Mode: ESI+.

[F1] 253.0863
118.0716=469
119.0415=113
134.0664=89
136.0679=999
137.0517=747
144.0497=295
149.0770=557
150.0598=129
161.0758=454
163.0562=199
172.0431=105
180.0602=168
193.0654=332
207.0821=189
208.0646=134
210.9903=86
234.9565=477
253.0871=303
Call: Mass differences fit CH3NO to 208.0646, CH2O2 to 207.0821, C2H4O2 to 193.0654. Elutes at 0.7 min.

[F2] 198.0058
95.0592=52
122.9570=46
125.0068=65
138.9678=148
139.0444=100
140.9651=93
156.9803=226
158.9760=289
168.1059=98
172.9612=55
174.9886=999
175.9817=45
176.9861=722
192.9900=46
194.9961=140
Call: Likely inorganic or metal-containing ion. Elutes at 1.2 min.

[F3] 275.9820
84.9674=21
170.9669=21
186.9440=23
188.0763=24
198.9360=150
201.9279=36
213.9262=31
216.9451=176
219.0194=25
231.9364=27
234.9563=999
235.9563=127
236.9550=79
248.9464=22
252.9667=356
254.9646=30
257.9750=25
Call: Likely inorganic or metal-containing ion. Elutes at 1.5 min.

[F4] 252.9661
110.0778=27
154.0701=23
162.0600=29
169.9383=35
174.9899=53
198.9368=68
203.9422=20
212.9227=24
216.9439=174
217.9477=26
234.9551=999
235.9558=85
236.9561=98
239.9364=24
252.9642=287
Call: Likely inorganic or metal-containing ion. Elutes at 2.3 min.

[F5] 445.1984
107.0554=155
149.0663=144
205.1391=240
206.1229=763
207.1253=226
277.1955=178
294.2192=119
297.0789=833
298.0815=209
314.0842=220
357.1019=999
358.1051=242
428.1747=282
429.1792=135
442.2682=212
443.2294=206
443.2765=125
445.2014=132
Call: Tentative formulas, best first: C18H34N2NaO7S+ (score 0.13, explains 76%). Mass differences fit NH3 to 428.1747. Elutes at 3.4 min.

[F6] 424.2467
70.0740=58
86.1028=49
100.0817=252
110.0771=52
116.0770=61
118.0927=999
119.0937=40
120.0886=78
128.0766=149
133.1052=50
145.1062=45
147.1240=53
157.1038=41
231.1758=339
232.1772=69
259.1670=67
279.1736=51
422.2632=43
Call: Ion formula C21H34N3O6+; adduct and structure open. This scan alone may not settle the call. Some main peaks are unassigned, so the spectrum may be mixed. Elutes at 3.5 min.

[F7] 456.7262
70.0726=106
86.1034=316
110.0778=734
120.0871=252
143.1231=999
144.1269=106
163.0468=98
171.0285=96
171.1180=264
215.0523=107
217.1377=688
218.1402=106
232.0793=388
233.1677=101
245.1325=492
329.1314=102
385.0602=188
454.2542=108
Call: Small ions: 171.1180 C13H15+. Elutes at 3.7 min.

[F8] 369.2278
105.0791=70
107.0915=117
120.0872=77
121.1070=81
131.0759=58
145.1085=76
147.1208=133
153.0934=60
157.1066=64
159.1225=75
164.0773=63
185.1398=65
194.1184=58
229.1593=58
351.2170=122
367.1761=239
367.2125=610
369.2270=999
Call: Mass differences fit H2O to 351.2170. Small ions: 153.0934 C9H13O2+. Elutes at 4.2 min.

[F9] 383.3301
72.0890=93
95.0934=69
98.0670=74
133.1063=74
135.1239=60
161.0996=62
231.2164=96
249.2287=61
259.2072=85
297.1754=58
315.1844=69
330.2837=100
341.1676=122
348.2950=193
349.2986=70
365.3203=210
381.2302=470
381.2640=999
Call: Likely formula C22H42N2O3 ([M+H]+, ion C22H43N2O3+). Some main peaks are unassigned, so the spectrum may be mixed. Elutes at 4.9 min.

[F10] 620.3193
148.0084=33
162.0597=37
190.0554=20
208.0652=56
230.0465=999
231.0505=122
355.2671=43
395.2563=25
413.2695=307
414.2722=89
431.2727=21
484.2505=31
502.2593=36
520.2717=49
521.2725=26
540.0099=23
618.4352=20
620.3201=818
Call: Tentative formulas, best first: C29H51NO11P+ (score 0.08, explains 92%). Elutes at 6.0 min.

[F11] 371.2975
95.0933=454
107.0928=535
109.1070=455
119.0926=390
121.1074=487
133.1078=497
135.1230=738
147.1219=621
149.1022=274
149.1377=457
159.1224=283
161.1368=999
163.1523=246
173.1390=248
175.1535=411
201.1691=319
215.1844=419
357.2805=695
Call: Ion formula C25H39O2+; adduct and structure open. This scan alone may not settle the call. Some main peaks are unassigned, so the spectrum may be mixed. Elutes at 6.5 min.

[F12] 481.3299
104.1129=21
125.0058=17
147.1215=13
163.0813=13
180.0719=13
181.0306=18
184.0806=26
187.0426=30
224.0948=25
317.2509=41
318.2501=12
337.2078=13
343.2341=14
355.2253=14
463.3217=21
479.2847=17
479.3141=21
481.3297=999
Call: Mass differences fit H2O to 463.3217. Elutes at 7.0 min.

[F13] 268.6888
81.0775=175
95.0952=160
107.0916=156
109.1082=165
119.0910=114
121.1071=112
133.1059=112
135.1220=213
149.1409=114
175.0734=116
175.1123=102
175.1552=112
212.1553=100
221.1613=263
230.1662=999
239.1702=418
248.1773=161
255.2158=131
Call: Not annotated. Elutes at 7.2 min.

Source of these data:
Species: Mus musculus
Acquired on: impact
Preparation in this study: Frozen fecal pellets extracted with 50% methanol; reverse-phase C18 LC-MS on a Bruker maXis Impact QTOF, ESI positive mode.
Time: day 64 post-infection
Treatment: Trypanosoma cruzi infection (CL+Luc)
Method: LC-MS C18 positive ESI, maXis Impact
Health: Chagas disease (infected)
Latitude and longitude as deposited: 32.84 N, 117.26 W
Material: feces
Infection phase: post
Extract: 50% methanol
Keywords: Chagas, fecal, Trypanosoma cruzi
